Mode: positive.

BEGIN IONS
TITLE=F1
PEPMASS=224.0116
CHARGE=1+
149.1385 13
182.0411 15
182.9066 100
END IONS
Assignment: Reads as inorganic or metal-containing ion. A better scan would help confirm this. Confidence 0.78. It comes off at 1266 s.

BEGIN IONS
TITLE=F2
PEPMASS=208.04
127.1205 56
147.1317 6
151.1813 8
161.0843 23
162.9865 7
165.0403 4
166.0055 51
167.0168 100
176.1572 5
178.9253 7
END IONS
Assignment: Reads as inorganic or metal-containing ion. A better scan would help confirm this. Confidence 0.78. It comes off at 1266 s.

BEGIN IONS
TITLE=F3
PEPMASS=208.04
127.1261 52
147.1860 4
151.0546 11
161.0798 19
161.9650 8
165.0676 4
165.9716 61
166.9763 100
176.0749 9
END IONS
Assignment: Reads as inorganic or metal-containing ion. A better scan would help confirm this. Confidence 0.77. It comes off at 1267 s.

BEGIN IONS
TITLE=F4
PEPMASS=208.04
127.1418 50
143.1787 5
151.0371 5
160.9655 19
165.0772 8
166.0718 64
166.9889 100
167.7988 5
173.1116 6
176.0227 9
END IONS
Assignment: Reads as inorganic or metal-containing ion. A better scan would help confirm this. Confidence 0.78. It comes off at 1268 s.

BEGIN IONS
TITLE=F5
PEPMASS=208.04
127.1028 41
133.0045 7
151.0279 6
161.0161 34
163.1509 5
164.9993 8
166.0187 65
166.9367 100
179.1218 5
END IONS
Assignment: Reads as inorganic or metal-containing ion. A better scan would help confirm this. Confidence 0.78. It comes off at 1270 s.

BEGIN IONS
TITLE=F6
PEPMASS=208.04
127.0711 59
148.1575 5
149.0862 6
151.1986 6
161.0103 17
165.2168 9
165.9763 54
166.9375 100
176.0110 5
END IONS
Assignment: Reads as inorganic or metal-containing ion. A better scan would help confirm this. Confidence 0.74. It comes off at 1271 s.

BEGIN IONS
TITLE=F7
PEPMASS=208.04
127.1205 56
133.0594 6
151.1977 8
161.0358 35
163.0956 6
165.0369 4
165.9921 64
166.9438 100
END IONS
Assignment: Reads as inorganic or metal-containing ion. Confidence 0.80. It comes off at 1272 s.

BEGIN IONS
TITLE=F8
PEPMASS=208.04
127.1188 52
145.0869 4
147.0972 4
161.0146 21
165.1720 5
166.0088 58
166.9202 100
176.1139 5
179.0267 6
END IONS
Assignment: Reads as inorganic or metal-containing ion. A better scan would help confirm this. Confidence 0.66. It comes off at 1273 s.

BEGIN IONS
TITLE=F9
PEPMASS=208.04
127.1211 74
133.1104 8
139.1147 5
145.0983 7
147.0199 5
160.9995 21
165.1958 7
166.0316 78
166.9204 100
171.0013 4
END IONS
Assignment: Reads as inorganic or metal-containing ion. A better scan would help confirm this. Confidence 0.74. It comes off at 1274 s.

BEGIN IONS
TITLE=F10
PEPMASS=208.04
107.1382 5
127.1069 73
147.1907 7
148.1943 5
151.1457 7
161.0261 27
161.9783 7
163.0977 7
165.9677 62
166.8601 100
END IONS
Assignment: Reads as inorganic or metal-containing ion. A better scan would help confirm this. Confidence 0.78. It comes off at 1276 s.

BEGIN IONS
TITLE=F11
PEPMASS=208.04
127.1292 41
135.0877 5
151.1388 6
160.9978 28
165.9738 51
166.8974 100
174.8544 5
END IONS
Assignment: Reads as inorganic or metal-containing ion. A better scan would help confirm this. Confidence 0.78. It comes off at 1277 s.

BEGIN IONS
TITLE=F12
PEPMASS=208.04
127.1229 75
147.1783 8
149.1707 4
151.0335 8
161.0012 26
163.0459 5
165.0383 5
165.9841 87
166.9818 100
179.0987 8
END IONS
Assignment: Reads as inorganic or metal-containing ion. A better scan would help confirm this. Confidence 0.78. It comes off at 1278 s.

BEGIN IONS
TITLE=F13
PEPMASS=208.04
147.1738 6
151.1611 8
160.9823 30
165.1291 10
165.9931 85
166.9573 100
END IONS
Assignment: Reads as inorganic or metal-containing ion. A better scan would help confirm this. Confidence 0.71. It comes off at 1279 s.

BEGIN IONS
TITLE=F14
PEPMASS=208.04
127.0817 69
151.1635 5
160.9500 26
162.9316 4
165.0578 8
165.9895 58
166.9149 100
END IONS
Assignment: Reads as inorganic or metal-containing ion. A better scan would help confirm this. Confidence 0.75. It comes off at 1280 s.

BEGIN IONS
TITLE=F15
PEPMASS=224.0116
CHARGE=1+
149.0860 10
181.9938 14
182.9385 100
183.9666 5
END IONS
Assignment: Reads as inorganic or metal-containing ion. A better scan would help confirm this. Confidence 0.78. It comes off at 1281 s.

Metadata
Source: Thalassiosira pseudonana
Acquired on: Thermo Scientific LTQ FT Ultra
Sample metadata: method: reverse phase LC, LTQ FT Ultra, ESI positive; extract: 90:10 water:acetonitrile
Study: MetaboLights MTBLS144 - GNPS Dissolved organic matter produced by Thalassiosira pseudonana
